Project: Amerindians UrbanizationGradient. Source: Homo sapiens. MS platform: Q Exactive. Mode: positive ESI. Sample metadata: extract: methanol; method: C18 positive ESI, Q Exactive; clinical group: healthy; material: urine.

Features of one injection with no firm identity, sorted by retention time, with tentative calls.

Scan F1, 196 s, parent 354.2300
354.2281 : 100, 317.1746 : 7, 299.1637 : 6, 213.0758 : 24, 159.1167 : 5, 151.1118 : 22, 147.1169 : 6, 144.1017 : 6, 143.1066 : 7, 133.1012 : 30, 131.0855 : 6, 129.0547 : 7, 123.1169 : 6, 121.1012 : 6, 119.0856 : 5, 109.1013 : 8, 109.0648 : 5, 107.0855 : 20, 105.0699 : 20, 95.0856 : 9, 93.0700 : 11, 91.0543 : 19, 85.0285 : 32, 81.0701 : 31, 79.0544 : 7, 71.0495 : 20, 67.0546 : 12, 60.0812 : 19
Likely formula C19H31NO5 ([M+H]+, ion C19H32NO5+). Likely class: Fatty Acyls. Estimated probability 0.86.
Peak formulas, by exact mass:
  m/z 60.0812 C3H10N+
  m/z 67.0546 C5H7+
  m/z 71.0495 C4H7O+
  m/z 79.0544 C6H7+
  m/z 81.0701 C6H9+
  m/z 85.0285 C4H5O2+
  m/z 91.0543 C7H7+
  m/z 93.0700 C7H9+
  m/z 95.0856 C7H11+
  m/z 105.0699 C8H9+
  m/z 107.0855 C8H11+
  m/z 109.0648 C7H9O+
  m/z 109.1013 C8H13+
  m/z 119.0856 C9H11+
  m/z 121.1012 C9H13+
  m/z 123.1169 C9H15+
  m/z 129.0547 C6H9O3+
  m/z 131.0855 C10H11+
  m/z 133.1012 C10H13+
  m/z 143.1066 C8H15O2+
  m/z 144.1017 C7H14NO2+
  m/z 147.1169 C11H15+
  m/z 151.1118 C10H15O+
  m/z 159.1167 C12H15+
  m/z 213.0758 C10H13O5+
  m/z 354.2281 C19H32NO5+ precursor
Candidates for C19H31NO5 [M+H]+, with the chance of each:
  CCC=CCC1C(=O)CCC1CC(=O)OC(CC(=O)[O-])C[N+](C)(C)C (in silico), p=13%
  none of these, p=87%

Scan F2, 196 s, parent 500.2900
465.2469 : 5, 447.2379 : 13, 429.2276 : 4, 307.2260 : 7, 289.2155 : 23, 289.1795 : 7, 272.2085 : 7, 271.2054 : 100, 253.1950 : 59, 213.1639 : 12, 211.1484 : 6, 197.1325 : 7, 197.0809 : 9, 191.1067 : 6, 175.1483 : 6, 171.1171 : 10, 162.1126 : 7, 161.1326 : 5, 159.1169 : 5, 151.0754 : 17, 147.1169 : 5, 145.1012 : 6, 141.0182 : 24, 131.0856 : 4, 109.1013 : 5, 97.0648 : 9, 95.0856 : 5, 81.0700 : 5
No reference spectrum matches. No confident formula. Fragments with one fitting formula: 171.1171 C13H15+, 159.1169 C12H15+, 145.1012 C11H13+, 109.1013 C8H13+, 81.0700 C6H9+.

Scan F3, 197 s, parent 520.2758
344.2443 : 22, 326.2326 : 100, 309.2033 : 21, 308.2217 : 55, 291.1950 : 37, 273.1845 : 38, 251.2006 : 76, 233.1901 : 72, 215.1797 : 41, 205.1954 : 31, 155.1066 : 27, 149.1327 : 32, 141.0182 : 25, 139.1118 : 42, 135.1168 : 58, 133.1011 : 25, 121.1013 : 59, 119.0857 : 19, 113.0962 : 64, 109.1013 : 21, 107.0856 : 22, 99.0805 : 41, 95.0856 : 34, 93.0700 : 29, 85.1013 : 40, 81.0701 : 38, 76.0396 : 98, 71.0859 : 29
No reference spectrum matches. Formula candidates: C24H42NO11+ (score 0.85, explains 100%); C25H46NO6S2+ (score 0.08, explains 100%). If C24H42NO11+: peaks explained: 344.2443 C18H34NO5+, 326.2326 C18H32NO4+, 308.2217 C18H30NO3+, 291.1950 C18H27O3+, 273.1845 C18H25O2+, 251.2006 C16H27O2+, 233.1901 C16H25O+, 215.1797 C16H23+, 205.1954 C15H25+, 155.1066 C9H15O2+, 149.1327 C11H17+, 141.0182 C6H5O4+, 139.1118 C9H15O+, 135.1168 C10H15+, 133.1011 C10H13+, 121.1013 C9H13+, 119.0857 C9H11+, 113.0962 C7H13O+, 109.1013 C8H13+, 107.0856 C8H11+, 99.0805 C6H11O+, 95.0856 C7H11+, 93.0700 C7H9+, 85.1013 C6H13+, 81.0701 C6H9+, 71.0859 C5H11+. Losses from the precursor: C6H8O6 to 344.2443.

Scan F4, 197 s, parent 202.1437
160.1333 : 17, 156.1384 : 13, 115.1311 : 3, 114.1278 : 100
[M+H]+ of C10H19NO3, probably N-Acetylaminooctanoic acid, CCCCCCC(NC(C)=O)C(=O)O. Likely class: Carboxylic acids and derivatives. Estimated probability 0.73.
Peak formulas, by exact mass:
  m/z 114.1278 C7H16N+
  m/z 156.1384 C9H18NO+
  m/z 160.1333 C8H18NO2+
Candidates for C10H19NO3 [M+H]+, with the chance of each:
  N-Acetylaminooctanoic acid, CCCCCCC(NC(C)=O)C(=O)O, p=73%
  none of these, p=27%

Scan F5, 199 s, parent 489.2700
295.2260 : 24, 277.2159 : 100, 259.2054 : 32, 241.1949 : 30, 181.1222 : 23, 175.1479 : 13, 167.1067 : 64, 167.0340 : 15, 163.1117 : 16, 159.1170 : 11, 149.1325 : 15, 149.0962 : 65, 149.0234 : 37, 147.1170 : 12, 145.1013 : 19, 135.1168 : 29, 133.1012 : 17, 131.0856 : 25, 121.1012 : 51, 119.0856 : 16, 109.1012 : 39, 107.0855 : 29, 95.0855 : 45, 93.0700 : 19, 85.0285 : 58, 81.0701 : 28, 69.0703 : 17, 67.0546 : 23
Likely formula C24H40O10 ([M+H]+, ion C24H41O10+). Likely class: Fatty Acyls. Estimated probability 0.80.
Peak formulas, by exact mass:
  m/z 67.0546 C5H7+
  m/z 69.0703 C5H9+
  m/z 81.0701 C6H9+
  m/z 85.0285 C4H5O2+
  m/z 93.0700 C7H9+
  m/z 95.0855 C7H11+
  m/z 107.0855 C8H11+
  m/z 109.1012 C8H13+
  m/z 119.0856 C9H11+
  m/z 121.1012 C9H13+
  m/z 131.0856 C10H11+
  m/z 133.1012 C10H13+
  m/z 135.1168 C10H15+
  m/z 145.1013 C11H13+
  m/z 147.1170 C11H15+
  m/z 149.0234 C8H5O3+
  m/z 149.0962 C10H13O+
  m/z 149.1325 C11H17+
  m/z 159.1170 C12H15+
  m/z 163.1117 C11H15O+
  m/z 167.0340 C8H7O4+
  m/z 167.1067 C10H15O2+
  m/z 175.1479 C13H19+
  m/z 181.1222 C11H17O2+
  m/z 241.1949 C18H25+
  m/z 259.2054 C18H27O+
  m/z 277.2159 C18H29O2+
  m/z 295.2260 C18H31O3+

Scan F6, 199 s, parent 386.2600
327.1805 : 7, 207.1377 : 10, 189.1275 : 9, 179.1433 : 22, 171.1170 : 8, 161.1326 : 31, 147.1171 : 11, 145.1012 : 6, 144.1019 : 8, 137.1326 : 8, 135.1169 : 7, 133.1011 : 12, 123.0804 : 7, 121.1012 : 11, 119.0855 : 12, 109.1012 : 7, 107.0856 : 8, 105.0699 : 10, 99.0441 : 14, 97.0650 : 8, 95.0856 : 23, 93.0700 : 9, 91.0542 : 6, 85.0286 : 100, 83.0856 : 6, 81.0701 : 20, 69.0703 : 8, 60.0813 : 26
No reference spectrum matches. No confident formula. Fragments with one fitting formula: 171.1170 C13H15+, 161.1326 C12H17+, 147.1171 C11H15+, 145.1012 C11H13+, 137.1326 C10H17+, 135.1169 C10H15+, 133.1011 C10H13+, 121.1012 C9H13+, 119.0855 C9H11+, 109.1012 C8H13+, 107.0856 C8H11+, 105.0699 C8H9+, 97.0650 C6H9O+, 95.0856 C7H11+, 93.0700 C7H9+, 91.0542 C7H7+, 85.0286 C4H5O2+, 83.0856 C6H11+, 81.0701 C6H9+, 69.0703 C5H9+, 60.0813 C3H10N+. Commonly read as 85.0286 (the acylcarnitine marker), though other structures fit.

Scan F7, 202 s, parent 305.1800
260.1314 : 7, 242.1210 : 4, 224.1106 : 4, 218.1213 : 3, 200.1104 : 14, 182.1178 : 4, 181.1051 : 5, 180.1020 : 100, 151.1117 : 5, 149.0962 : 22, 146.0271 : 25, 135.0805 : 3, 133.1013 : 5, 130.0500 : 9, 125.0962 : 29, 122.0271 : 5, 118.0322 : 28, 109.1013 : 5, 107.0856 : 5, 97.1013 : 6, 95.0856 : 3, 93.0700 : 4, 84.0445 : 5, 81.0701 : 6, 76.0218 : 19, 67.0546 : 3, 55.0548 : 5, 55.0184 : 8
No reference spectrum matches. No confident formula. Fragments with one fitting formula: 133.1013 C10H13+, 97.1013 C7H13+, 81.0701 C6H9+, 55.0184 C3H3O+.

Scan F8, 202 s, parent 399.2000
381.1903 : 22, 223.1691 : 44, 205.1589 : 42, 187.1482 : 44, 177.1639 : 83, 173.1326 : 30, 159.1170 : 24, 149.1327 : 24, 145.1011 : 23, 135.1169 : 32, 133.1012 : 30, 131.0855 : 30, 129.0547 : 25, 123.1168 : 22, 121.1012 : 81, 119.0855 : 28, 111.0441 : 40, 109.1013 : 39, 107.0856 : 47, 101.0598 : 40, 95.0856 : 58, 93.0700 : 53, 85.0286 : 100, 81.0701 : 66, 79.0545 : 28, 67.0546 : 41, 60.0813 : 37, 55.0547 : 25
Ion formula probably C20H31O8+. This scan alone may not settle the call. Estimated probability 0.70.
Peak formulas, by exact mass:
  m/z 55.0547 C4H7+
  m/z 67.0546 C5H7+
  m/z 79.0545 C6H7+
  m/z 81.0701 C6H9+
  m/z 85.0286 C4H5O2+
  m/z 93.0700 C7H9+
  m/z 95.0856 C7H11+
  m/z 101.0598 C5H9O2+
  m/z 107.0856 C8H11+
  m/z 109.1013 C8H13+
  m/z 111.0441 C6H7O2+
  m/z 119.0855 C9H11+
  m/z 121.1012 C9H13+
  m/z 123.1168 C9H15+
  m/z 129.0547 C6H9O3+
  m/z 131.0855 C10H11+
  m/z 133.1012 C10H13+
  m/z 135.1169 C10H15+
  m/z 145.1011 C11H13+
  m/z 149.1327 C11H17+
  m/z 159.1170 C12H15+
  m/z 173.1326 C13H17+
  m/z 177.1639 C13H21+
  m/z 187.1482 C14H19+
  m/z 205.1589 C14H21O+
  m/z 223.1691 C14H23O2+
  m/z 381.1903 C20H29O7+

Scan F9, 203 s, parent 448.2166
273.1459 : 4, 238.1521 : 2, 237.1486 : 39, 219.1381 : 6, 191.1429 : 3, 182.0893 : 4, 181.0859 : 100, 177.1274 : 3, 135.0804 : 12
Ion formula probably C20H34NO10+. Estimated probability 0.57.
Peak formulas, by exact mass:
  m/z 135.0804 C9H11O+
  m/z 181.0859 C10H13O3+
  m/z 219.1381 C14H19O2+
  m/z 237.1486 C14H21O3+

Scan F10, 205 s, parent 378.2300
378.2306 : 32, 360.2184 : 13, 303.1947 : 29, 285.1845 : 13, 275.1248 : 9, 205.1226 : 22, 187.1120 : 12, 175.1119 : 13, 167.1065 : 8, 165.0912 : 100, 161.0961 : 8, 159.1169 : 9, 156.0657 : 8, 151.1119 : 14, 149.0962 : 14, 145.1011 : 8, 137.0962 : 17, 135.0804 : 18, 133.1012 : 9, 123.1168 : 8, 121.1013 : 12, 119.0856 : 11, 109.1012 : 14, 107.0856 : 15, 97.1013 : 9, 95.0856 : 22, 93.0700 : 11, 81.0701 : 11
Likely formula C21H31NO5 ([M+H]+, ion C21H32NO5+). Likely class: Carboxylic acids and derivatives. Estimated probability 0.83.
Peak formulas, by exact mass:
  m/z 81.0701 C6H9+
  m/z 93.0700 C7H9+
  m/z 95.0856 C7H11+
  m/z 97.1013 C7H13+
  m/z 107.0856 C8H11+
  m/z 109.1012 C8H13+
  m/z 119.0856 C9H11+
  m/z 121.1013 C9H13+
  m/z 123.1168 C9H15+
  m/z 133.1012 C10H13+
  m/z 135.0804 C9H11O+
  m/z 137.0962 C9H13O+
  m/z 145.1011 C11H13+
  m/z 149.0962 C10H13O+
  m/z 151.1119 C10H15O+
  m/z 156.0657 C7H10NO3+
  m/z 159.1169 C12H15+
  m/z 161.0961 C11H13O+
  m/z 165.0912 C10H13O2+
  m/z 167.1065 C10H15O2+
  m/z 175.1119 C12H15O+
  m/z 187.1120 C13H15O+
  m/z 205.1226 C13H17O2+
  m/z 285.1845 C19H25O2+
  m/z 303.1947 C19H27O3+
  m/z 360.2184 C21H30NO4+
  m/z 378.2306 C21H32NO5+ precursor
Candidates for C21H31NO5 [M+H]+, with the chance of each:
  Cc1c(C)c2c(c(C)c1O)CCC(C)(CCCC(C)C(=O)NCC(=O)O)O2 (in silico), p=13%
  none of these, p=87%

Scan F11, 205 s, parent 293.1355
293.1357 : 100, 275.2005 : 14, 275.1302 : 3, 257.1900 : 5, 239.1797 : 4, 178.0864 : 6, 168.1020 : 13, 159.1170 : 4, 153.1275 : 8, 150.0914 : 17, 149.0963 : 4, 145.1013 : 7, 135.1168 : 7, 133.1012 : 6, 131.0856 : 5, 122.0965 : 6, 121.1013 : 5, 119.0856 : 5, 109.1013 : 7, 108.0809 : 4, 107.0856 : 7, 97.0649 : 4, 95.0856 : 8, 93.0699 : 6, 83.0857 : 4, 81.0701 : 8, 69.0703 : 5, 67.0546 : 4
Ion formula probably C14H22NaO5+. This scan alone may not settle the call. Estimated probability 0.72.
Peak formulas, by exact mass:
  m/z 67.0546 C5H7+
  m/z 69.0703 C5H9+
  m/z 81.0701 C6H9+
  m/z 83.0857 C6H11+
  m/z 93.0699 C7H9+
  m/z 95.0856 C7H11+
  m/z 97.0649 C6H9O+
  m/z 107.0856 C8H11+
  m/z 109.1013 C8H13+
  m/z 119.0856 C9H11+
  m/z 121.1013 C9H13+
  m/z 131.0856 C10H11+
  m/z 133.1012 C10H13+
  m/z 135.1168 C10H15+
  m/z 145.1013 C11H13+
  m/z 149.0963 C10H13O+
  m/z 153.1275 C10H17O+
  m/z 159.1170 C12H15+
  m/z 293.1357 C14H22NaO5+ precursor

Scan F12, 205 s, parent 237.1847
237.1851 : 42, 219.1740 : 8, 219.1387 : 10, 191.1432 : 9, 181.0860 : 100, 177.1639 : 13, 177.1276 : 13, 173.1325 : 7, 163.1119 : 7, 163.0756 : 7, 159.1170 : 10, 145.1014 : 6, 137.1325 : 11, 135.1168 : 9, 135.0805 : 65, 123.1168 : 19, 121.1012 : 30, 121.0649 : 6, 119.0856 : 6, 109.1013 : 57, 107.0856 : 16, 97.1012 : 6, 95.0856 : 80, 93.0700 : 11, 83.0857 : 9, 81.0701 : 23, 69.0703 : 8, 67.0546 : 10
Likely formula C15H24O2 ([M+H]+, ion C15H25O2+). Estimated probability 0.72.
Peak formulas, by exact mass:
  m/z 67.0546 C5H7+
  m/z 69.0703 C5H9+
  m/z 81.0701 C6H9+
  m/z 83.0857 C6H11+
  m/z 93.0700 C7H9+
  m/z 95.0856 C7H11+
  m/z 97.1012 C7H13+
  m/z 107.0856 C8H11+
  m/z 109.1013 C8H13+
  m/z 119.0856 C9H11+
  m/z 121.0649 C8H9O+
  m/z 121.1012 C9H13+
  m/z 123.1168 C9H15+
  m/z 135.0805 C9H11O+
  m/z 135.1168 C10H15+
  m/z 137.1325 C10H17+
  m/z 159.1170 C12H15+
  m/z 163.1119 C11H15O+
  m/z 173.1325 C13H17+
  m/z 177.1276 C12H17O+
  m/z 177.1639 C13H21+
  m/z 191.1432 C13H19O+
  m/z 219.1740 C15H23O+
  m/z 237.1851 C15H25O2+ precursor
Candidates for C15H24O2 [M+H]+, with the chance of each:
  farnesoic acid, CC(C)=CCCC(C)=CCCC(C)=CC(=O)O, p=8%
  Sanghuanglin, C=C1CCCC(C)(C)C1CCC(C)=CC(=O)O, p=5%
  none of these, p=87%

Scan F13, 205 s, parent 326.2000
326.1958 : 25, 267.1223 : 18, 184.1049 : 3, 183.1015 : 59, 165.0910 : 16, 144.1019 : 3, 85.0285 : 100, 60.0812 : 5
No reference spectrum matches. Formula candidates: C14H32NO5S+ (score 0.08, explains 53%). Fragments with one fitting formula: 85.0285 C4H5O2+, 60.0812 C3H10N+. Commonly read as 85.0285 (the acylcarnitine marker), though other structures fit.

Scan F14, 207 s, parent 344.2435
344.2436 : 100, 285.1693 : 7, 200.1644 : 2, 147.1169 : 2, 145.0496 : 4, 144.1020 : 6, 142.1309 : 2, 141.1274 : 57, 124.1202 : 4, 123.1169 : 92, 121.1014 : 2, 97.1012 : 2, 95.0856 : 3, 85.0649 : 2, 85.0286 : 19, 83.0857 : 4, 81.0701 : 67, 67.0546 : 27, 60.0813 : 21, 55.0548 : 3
Likely formula C18H33NO5 ([M+H]+, ion C18H34NO5+). Estimated probability 0.86.
Peak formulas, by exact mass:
  m/z 60.0813 C3H10N+
  m/z 67.0546 C5H7+
  m/z 81.0701 C6H9+
  m/z 83.0857 C6H11+
  m/z 85.0286 C4H5O2+
  m/z 123.1169 C9H15+
  m/z 141.1274 C9H17O+
  m/z 144.1020 C7H14NO2+
  m/z 145.0496 C6H9O4+
  m/z 285.1693 C15H25O5+
  m/z 344.2436 C18H34NO5+ precursor

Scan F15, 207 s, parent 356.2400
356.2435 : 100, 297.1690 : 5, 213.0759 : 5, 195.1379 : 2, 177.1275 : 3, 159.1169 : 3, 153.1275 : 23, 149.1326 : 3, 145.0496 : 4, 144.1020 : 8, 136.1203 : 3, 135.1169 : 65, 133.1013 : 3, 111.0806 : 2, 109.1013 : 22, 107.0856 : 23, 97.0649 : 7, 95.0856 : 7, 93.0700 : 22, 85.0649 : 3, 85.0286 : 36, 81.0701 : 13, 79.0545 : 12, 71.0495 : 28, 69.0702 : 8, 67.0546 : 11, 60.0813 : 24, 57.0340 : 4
Ion formula probably C19H34NO5+. Estimated probability 0.79.
Peak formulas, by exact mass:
  m/z 57.0340 C3H5O+
  m/z 60.0813 C3H10N+
  m/z 67.0546 C5H7+
  m/z 69.0702 C5H9+
  m/z 71.0495 C4H7O+
  m/z 79.0545 C6H7+
  m/z 81.0701 C6H9+
  m/z 85.0286 C4H5O2+
  m/z 85.0649 C5H9O+
  m/z 93.0700 C7H9+
  m/z 95.0856 C7H11+
  m/z 97.0649 C6H9O+
  m/z 107.0856 C8H11+
  m/z 109.1013 C8H13+
  m/z 133.1013 C10H13+
  m/z 135.1169 C10H15+
  m/z 144.1020 C7H14NO2+
  m/z 145.0496 C6H9O4+
  m/z 149.1326 C11H17+
  m/z 153.1275 C10H17O+
  m/z 159.1169 C12H15+
  m/z 213.0759 C10H13O5+
  m/z 297.1690 C16H25O5+
  m/z 356.2435 C19H34NO5+ precursor

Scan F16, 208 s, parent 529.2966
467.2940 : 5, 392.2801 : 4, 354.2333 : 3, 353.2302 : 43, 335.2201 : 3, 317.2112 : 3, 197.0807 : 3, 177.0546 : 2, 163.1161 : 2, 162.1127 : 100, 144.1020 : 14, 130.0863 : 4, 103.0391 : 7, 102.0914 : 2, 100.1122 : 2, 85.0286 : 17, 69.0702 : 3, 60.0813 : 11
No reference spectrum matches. No confident formula. Fragments with one fitting formula: 103.0391 C4H7O3+, 85.0286 C4H5O2+, 60.0813 C3H10N+. Commonly read as 85.0286 (the acylcarnitine marker), though other structures fit.

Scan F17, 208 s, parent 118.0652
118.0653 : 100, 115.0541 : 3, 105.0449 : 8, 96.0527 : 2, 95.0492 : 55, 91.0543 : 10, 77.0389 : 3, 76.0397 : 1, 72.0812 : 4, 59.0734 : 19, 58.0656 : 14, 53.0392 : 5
The ion is C8H8N+.

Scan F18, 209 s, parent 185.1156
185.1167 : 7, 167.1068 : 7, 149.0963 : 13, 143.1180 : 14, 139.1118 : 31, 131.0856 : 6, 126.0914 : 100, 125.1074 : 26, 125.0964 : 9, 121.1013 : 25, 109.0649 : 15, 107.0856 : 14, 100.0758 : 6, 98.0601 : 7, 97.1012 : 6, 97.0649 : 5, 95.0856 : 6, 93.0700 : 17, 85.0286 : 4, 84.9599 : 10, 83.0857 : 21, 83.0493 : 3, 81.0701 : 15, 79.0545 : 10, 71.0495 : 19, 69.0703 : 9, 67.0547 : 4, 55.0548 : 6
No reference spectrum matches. No confident formula. Fragments with one fitting formula: 125.1074 C7H13N2+, 125.0964 C8H13O+, 121.1013 C9H13+, 107.0856 C8H11+, 97.1012 C7H13+, 95.0856 C7H11+, 93.0700 C7H9+, 83.0857 C6H11+, 81.0701 C6H9+, 79.0545 C6H7+.

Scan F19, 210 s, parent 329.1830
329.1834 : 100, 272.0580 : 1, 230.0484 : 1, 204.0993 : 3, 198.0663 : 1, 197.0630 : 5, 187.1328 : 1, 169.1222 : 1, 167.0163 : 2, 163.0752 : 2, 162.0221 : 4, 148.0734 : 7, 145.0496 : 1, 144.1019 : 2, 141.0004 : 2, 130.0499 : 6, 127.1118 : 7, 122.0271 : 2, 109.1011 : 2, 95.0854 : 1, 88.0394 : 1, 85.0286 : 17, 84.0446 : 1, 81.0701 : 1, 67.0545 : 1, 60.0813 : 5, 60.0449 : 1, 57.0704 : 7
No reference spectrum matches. No confident formula. Fragments with one fitting formula: 130.0499 C5H8NO3+, 109.1011 C8H13+, 95.0854 C7H11+, 88.0394 C3H6NO2+, 85.0286 C4H5O2+, 84.0446 C4H6NO+, 81.0701 C6H9+, 67.0545 C5H7+, 60.0813 C3H10N+, 60.0449 C2H6NO+, 57.0704 C4H9+. Commonly read as 85.0286 (the acylcarnitine marker), though other structures fit.
